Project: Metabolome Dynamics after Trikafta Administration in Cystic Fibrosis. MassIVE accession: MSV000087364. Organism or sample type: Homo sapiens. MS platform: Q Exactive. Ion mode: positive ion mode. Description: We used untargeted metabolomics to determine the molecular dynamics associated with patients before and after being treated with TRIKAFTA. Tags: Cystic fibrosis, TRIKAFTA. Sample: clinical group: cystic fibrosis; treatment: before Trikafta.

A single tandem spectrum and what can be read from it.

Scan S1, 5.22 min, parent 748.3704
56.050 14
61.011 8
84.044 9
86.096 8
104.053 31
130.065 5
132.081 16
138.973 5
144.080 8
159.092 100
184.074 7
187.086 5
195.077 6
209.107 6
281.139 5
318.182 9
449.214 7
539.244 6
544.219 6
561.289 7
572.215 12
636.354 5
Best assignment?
Peaks explained: 159.092 C10H11N2+, 104.053 C4H10NS+. Tentative composition C35H54N7O9S+. Confidence 0.66.
Possible structures for C35H53N7O9S [M+H]+ (probability): CCC(C)C(NC(=O)C(Cc1c[nH]c2ccccc12)NC(=O)C(CC(C)C)NC(=O)C(C)NC(=O)C(N)CCSC)C(=O)NC(CC(=O)O)C(=O)O, p=9%; CCC(C)C(NC(=O)C(C)NC(=O)C(CCSC)NC(=O)C(CCC(=O)O)NC(=O)C(N)Cc1c[nH]c2ccccc12)C(=O)NC(C(=O)O)C(C)C (in silico), p=7%; something else, p=84%
